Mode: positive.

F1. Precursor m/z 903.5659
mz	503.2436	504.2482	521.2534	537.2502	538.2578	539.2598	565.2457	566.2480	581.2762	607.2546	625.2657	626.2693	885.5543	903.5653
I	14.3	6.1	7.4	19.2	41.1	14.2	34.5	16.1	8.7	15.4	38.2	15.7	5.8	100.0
label	-	-	-	C32H33N4O4+	C34H36NO5+	-	C33H33N4O5+	-	C34H37N4O5+	C35H35N4O6+	C35H37N4O7+	-	C55H73N4O6+	C55H75N4O7+ (precursor)
Best ion formula, uncertain: C55H75N4O7+. Another ion of the same compound would help confirm this. Elutes at 698 s.

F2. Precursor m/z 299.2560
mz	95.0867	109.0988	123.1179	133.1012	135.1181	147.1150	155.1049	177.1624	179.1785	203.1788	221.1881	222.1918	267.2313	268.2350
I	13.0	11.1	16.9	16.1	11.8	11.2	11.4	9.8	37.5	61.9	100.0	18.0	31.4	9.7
label	-	-	-	C10H13+	-	-	-	-	C13H23+	C15H23+	C15H25O+	-	C17H31O2+	-
Ion C18H35O3+, likely [M+H]+ of C18H34O3; structure open. Elutes at 473 s.

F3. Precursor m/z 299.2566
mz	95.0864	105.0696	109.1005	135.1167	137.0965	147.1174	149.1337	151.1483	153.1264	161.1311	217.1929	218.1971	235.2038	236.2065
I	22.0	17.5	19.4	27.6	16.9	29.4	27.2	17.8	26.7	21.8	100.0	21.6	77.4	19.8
Best ion formula, uncertain: C18H35O3+. Elutes at 428 s.

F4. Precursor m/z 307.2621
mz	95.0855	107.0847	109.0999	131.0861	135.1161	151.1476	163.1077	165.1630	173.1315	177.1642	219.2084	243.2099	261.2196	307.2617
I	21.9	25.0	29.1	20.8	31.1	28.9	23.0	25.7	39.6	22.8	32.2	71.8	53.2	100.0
The ion is C20H35O2+. Elutes at 541 s.

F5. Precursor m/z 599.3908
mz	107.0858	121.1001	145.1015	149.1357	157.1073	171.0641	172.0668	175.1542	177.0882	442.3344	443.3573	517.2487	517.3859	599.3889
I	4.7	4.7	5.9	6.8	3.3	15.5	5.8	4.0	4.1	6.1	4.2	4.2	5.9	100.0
Low-mass fragments fit 157.1073 C6H13N4O+, 145.1015 C11H13+, 121.1001 C9H13+, 107.0858 C8H11+. Elutes at 577 s.

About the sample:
Source: Alcyonacea (coral)
Instrument: maXis 4G
Preparation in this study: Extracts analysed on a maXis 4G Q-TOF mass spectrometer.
Sample metadata: material: coral extract; method: maXis 4G, LC-MS/MS
Project: SIO coral
Repository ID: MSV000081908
